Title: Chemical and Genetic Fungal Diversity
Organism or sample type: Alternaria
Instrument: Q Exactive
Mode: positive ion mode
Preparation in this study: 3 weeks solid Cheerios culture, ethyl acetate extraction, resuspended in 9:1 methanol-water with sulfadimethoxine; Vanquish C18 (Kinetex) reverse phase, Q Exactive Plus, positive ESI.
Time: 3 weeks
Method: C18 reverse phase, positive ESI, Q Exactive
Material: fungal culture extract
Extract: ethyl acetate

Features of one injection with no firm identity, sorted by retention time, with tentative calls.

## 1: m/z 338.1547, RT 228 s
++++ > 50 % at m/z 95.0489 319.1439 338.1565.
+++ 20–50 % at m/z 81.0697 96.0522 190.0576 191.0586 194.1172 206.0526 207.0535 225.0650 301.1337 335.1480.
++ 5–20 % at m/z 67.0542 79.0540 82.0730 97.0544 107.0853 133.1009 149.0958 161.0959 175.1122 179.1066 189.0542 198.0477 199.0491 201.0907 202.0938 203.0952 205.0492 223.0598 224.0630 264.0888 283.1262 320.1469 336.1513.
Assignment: Low-mass fragments fit 149.0958 C10H13O+, 133.1009 C10H13+, 107.0853 C8H11+, 95.0489 C6H7O+, 81.0697 C6H9+, 79.0540 C6H7+, 67.0542 C5H7+.

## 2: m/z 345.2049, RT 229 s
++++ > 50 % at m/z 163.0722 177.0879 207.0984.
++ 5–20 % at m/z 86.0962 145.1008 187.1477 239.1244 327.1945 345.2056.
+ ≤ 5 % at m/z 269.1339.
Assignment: Ion formula C21H29O4+; adduct and structure open. This scan alone may not settle the call. Much of the strong signal is not assigned to this ion.

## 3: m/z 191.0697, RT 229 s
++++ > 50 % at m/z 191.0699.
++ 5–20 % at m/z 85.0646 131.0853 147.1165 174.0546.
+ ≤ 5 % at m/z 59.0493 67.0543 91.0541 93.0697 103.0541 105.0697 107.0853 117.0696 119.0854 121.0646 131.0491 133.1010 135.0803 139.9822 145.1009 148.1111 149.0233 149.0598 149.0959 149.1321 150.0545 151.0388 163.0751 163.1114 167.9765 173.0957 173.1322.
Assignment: C11H11O3+; most likely C11H10O3 as [M+H]+. No structure assigned.

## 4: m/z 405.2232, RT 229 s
++++ > 50 % at m/z 405.2237 [precursor].
+++ 20–50 % at m/z 247.1664 [C14H24NaO2+].
++ 5–20 % at m/z 387.2155.
+ ≤ 5 % at m/z 56.0498 72.0807 81.0697 [C6H9+] 86.0962 88.0755 102.0548 130.0498 133.1008 [C10H13+] 163.0365 [C7H8NaO3+] 248.1699 265.1776 [C14H26NaO3+] 309.1834 [C21H25O2+ loss of H9NaO4] 319.1558 327.1952 [C21H27O3+ loss of H7NaO3] 348.0880 349.0987 359.2199 [C20H32NaO4+ loss of CH2O2] 388.1745 388.2167.
Assignment: Tentative composition C21H34NaO6+. This scan alone may not settle the call.

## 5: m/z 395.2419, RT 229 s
++++ > 50 % at m/z 153.0545 [C8H9O3+] 187.1479 [C14H19+] 354.1214 359.2208 [C22H31O4+ loss of 2 H2O] 363.1268.
+++ 20–50 % at m/z 81.0697 [C6H9+] 95.0490 [C6H7O+] 107.0854 [C8H11+] 109.1010 [C8H13+] 111.0439 [C6H7O2+] 119.0854 [C9H11+] 121.1010 [C9H13+] 123.0438 [C7H7O2+] 125.0959 [C8H13O+] 127.1115 [C8H15O+] 133.1009 [C10H13+] 139.0388 [C7H7O3+] 143.1063 [C8H15O2+] 145.1009 [C11H13+] 147.1165 [C11H15+] 189.1634 [C14H21+] 205.1585 [C14H21O+] 213.1270 [C15H17O+] 223.1118 241.1217 249.1238 273.1473 309.1842 [C21H25O2+ loss of CH10O4] 327.1947 [C21H27O3+ loss of CH8O3] 341.2100 [C22H29O3+ loss of 3 H2O] 345.1160 347.1151 375.1364 377.1897 377.2322 [C22H33O5+ loss of H2O] 395.2422 [precursor].
Assignment: Tentative composition C22H35O6+.

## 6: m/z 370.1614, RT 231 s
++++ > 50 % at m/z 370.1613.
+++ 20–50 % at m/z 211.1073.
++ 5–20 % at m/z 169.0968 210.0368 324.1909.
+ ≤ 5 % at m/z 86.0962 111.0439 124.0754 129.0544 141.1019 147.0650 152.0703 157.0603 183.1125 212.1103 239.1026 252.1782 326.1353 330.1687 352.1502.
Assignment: Tentative composition C19H25NNaO5+. This scan alone may not settle the call.

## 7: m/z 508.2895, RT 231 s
++++ > 50 % at m/z 129.0544 [C6H9O3+].
+++ 20–50 % at m/z 85.0646 [C5H9O+] 135.1166 [C10H15+] 163.1114 [C11H15O+] 198.1122 [C10H16NO3+] 311.1845 [C17H27O5+].
++ 5–20 % at m/z 111.0438 [C6H7O2+] 145.1010 [C11H13+] 181.1220 [C11H17O2+] 191.1061 [C12H15O2+] 209.1167 [C12H17O3+] 243.1376 [C16H19O2+] 275.1637 [C17H23O3+] 293.1742 [C17H25O4+].
+ ≤ 5 % at m/z 147.1165 [C11H15+] 153.0906 [C9H13O2+] 237.0793.
Assignment: Tentative composition C27H42NO8+.

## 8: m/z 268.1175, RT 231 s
++++ > 50 % at m/z 138.0547 [C7H8NO2+] 268.1171 [precursor].
+++ 20–50 % at m/z 150.0910 [C9H12NO+] 162.0909 [C10H12NO+] 163.0724 174.0617 177.0880 221.1319 222.1125 [C12H16NO3+ loss of CH2O2] 225.1267 226.1084 249.1271.
++ 5–20 % at m/z 81.0698 [C6H9+] 85.0646 [C5H9O+] 123.0802 [C8H11O+] 131.0853 [C10H11+] 134.0961 [C9H12N+] 136.0391 [C7H6NO2+] 136.0617 145.1009 [C11H13+] 149.0959 [C10H13O+] 152.1066 [C9H14NO+] 183.0666 [C12H9NO+•] 190.0860 [C11H12NO2+ loss of C2H6O3] 191.1062 [C12H15O2+ loss of CH3NO3] 196.0565 205.0618 207.1163 209.1167 [C12H17O3+ loss of CHNO2] 221.0800 [C12H13O4+ loss of CH5NO] 223.1120 225.0913 236.0911 [C12H14NO4+ loss of CH4O] 239.1425 249.0750 250.1298.
Assignment: Tentative composition C13H18NO5+.

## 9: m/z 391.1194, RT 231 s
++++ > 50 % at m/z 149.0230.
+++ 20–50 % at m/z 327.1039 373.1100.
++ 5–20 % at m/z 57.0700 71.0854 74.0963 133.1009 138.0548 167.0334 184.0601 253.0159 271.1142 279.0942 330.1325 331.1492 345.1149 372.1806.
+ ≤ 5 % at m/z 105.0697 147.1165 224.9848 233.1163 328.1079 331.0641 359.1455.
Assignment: Tentative formulas, best first: C14H24N4O5PS+, score 0.20. Losses from the precursor: H2O to 373.1100, CH2O2 + H2O to 327.1039. Low-mass fragments fit 138.0548 C7H8NO2+, 133.1009 C10H13+, 74.0963 C4H12N+, 71.0854 C5H11+, 57.0700 C4H9+.

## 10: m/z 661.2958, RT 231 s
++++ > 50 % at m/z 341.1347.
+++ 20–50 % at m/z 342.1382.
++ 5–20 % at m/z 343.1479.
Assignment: Tentative formulas, best first: C36H46NaO10+, score 0.38.

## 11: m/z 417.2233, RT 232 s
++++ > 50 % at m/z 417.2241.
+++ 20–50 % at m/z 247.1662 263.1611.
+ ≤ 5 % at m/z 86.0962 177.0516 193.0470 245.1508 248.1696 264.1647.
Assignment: Low-mass fragments fit 86.0962 C5H12N+.

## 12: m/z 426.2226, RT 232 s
++++ > 50 % at m/z 197.1281 [C10H17N2O2+] 281.1490 [C14H21N2O4+] 309.1437 [C15H21N2O5+].
+++ 20–50 % at m/z 235.1436 [C13H19N2O2+] 263.1385 [C14H19N2O3+] 426.2242 [precursor].
++ 5–20 % at m/z 86.0962 [C5H12N+] 150.0547 [C8H8NO2+] 180.1014 [C10H14NO2+] 183.1127 [C9H15N2O2+] 209.1286 [C11H17N2O2+] 245.1283 [C14H17N2O2+] 249.1236 [C13H17N2O3+] 251.1747 [C14H23N2O2+] 267.1339 [C13H19N2O4+] 282.1522 295.1277 [C14H19N2O5+] 310.1472.
+ ≤ 5 % at m/z 85.0281 [C4H5O2+] 198.1304 291.1331 [C15H19N2O4+] 408.2128 [C20H30N3O6+ loss of H2O] 409.2131.
Assignment: Tentative composition C20H32N3O7+.

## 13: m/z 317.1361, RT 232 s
++++ > 50 % at m/z 95.0489 [C6H7O+] 148.0753 189.0542 [C11H9O3+] 205.0491 [C11H9O4+] 299.1268 [C18H19O4+ loss of H2O] 317.1375 [precursor].
+++ 20–50 % at m/z 81.0697 [C6H9+] 153.0178 [C7H5O4+] 169.0127 [C7H5O5+] 171.0284 [C7H7O5+] 201.0905 [C13H13O2+] 223.0596 [C11H11O5+ loss of C7H10].
++ 5–20 % at m/z 67.0542 [C5H7+] 79.0541 [C6H7+] 105.0697 [C8H9+] 107.0853 [C8H11+] 120.0805 125.0230 [C6H5O3+] 133.0645 [C9H9O+] 133.1008 [C10H13+] 137.0231 [C7H5O3+] 149.0957 [C10H13O+] 163.0385 [C9H7O3+] 173.0956 [C12H13O+] 177.0544 [C10H9O3+] 179.0335 [C9H7O4+] 191.0696 [C11H11O3+] 197.0441 [C9H9O5+] 205.0847 [C12H13O3+] 207.0646 [C11H11O4+] 223.0929 244.0726 262.0826 271.1318 [C17H19O3+ loss of CH2O2] 272.0797 281.1171 [C18H17O3+ loss of 2 H2O].
Assignment: Tentative composition C18H21O5+.
Ranked candidates for C18H20O5 [M+H]+: CC=CC=CC(=O)CCCC=Cc1cc(O)cc(O)c1C(=O)O (in silico) 0.06; Monocillin VI, CC1CC=CCCC=CC(=O)Cc2cc(O)cc(O)c2C(=O)O1 0.04; none of these 0.90

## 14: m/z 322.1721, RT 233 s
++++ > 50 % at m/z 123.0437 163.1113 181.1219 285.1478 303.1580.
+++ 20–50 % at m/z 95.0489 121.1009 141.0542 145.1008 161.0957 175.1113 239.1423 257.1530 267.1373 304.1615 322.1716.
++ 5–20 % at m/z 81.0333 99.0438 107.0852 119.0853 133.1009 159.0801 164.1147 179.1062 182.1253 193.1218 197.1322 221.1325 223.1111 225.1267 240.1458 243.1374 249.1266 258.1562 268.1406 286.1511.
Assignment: C18H25O5+; most likely C18H24O5 as [M+H]+. No structure assigned. The selected precursor is its M+1 isotope peak.

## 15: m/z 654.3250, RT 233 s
++++ > 50 % at m/z 319.1531 [C18H23O5+].
++ 5–20 % at m/z 301.1428 [C18H21O4+] 320.1565.
Assignment: C36H48NO10+; most likely C18H22O5 as [2M+NH4]+. No structure assigned. Another ion of the same compound would help confirm this.
